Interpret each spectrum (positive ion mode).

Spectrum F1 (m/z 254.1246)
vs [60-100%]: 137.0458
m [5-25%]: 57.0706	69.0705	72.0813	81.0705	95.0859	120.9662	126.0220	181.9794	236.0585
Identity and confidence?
Low-mass fragments fit 72.0813 C4H10N+, 57.0706 C4H9+. RT = 0.3 min

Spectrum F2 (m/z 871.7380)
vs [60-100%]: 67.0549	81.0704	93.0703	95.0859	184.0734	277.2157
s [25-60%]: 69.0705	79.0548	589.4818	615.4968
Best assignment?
Low-mass fragments fit 95.0859 C7H11+, 93.0703 C7H9+, 81.0704 C6H9+, 79.0548 C6H7+, 69.0705 C5H9+, 67.0549 C5H7+. RT = 5.4 min

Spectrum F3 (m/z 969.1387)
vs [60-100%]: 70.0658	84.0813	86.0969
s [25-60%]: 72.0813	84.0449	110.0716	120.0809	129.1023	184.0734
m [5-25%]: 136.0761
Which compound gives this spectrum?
Low-mass fragments fit 136.0761 C8H10NO+, 120.0809 C8H10N+, 110.0716 C5H8N3+, 86.0969 C5H12N+, 84.0813 C5H10N+, 84.0449 C4H6NO+, 72.0813 C4H10N+, 70.0658 C4H8N+. Commonly read as 136.0761 (tyrosine immonium), 120.0809 (phenylalanine immonium), 110.0716 (histidine immonium), though other structures fit. RT = 5.9 min

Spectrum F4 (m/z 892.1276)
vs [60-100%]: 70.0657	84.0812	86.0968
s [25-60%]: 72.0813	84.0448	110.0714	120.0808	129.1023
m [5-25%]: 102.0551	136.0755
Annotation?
Low-mass fragments fit 120.0808 C8H10N+, 110.0714 C5H8N3+, 102.0551 C4H8NO2+, 86.0968 C5H12N+, 84.0812 C5H10N+, 84.0448 C4H6NO+, 72.0813 C4H10N+, 70.0657 C4H8N+. Commonly read as 120.0808 (phenylalanine immonium), 110.0714 (histidine immonium), 84.0812 (lysine or pipecolate immonium), though other structures fit. RT = 6.0 min

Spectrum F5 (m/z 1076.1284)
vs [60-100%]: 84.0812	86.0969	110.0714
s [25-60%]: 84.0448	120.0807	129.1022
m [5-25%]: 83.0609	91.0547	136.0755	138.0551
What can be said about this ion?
Low-mass fragments fit 120.0807 C8H10N+, 110.0714 C5H8N3+, 91.0547 C7H7+, 86.0969 C5H12N+, 84.0812 C5H10N+, 84.0448 C4H6NO+, 83.0609 C4H7N2+. Commonly read as 120.0807 (phenylalanine immonium), 110.0714 (histidine immonium), 84.0812 (lysine or pipecolate immonium), though other structures fit. RT = 6.0 min

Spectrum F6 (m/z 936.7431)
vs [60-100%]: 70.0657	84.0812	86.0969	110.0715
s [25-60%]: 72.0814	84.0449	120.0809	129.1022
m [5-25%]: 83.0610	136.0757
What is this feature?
Low-mass fragments fit 120.0809 C8H10N+, 110.0715 C5H8N3+, 86.0969 C5H12N+, 84.0812 C5H10N+, 84.0449 C4H6NO+, 83.0610 C4H7N2+, 72.0814 C4H10N+, 70.0657 C4H8N+. Commonly read as 120.0809 (phenylalanine immonium), 110.0715 (histidine immonium), 84.0812 (lysine or pipecolate immonium), though other structures fit. RT = 6.1 min

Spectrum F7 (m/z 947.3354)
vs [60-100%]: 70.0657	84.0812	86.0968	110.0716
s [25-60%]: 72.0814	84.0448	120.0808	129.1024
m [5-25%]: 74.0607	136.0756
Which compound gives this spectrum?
Low-mass fragments fit 120.0808 C8H10N+, 110.0716 C5H8N3+, 86.0968 C5H12N+, 84.0812 C5H10N+, 84.0448 C4H6NO+, 74.0607 C3H8NO+, 72.0814 C4H10N+, 70.0657 C4H8N+. Commonly read as 120.0808 (phenylalanine immonium), 110.0716 (histidine immonium), 84.0812 (lysine or pipecolate immonium), though other structures fit. RT = 6.1 min

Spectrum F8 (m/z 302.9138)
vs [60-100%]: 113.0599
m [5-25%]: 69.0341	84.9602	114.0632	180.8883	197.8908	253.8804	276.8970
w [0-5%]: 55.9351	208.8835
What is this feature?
Likely inorganic or metal-containing ion. RT = 6.1 min

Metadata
Source: Mus musculus
Instrument: Q Exactive
Run details: latitude and longitude as deposited: 35.19 N, 97.44 W; extract: aqueous only, no organic extraction; material: heart slices; method: C8 column, positive mode, Q Exactive
Study: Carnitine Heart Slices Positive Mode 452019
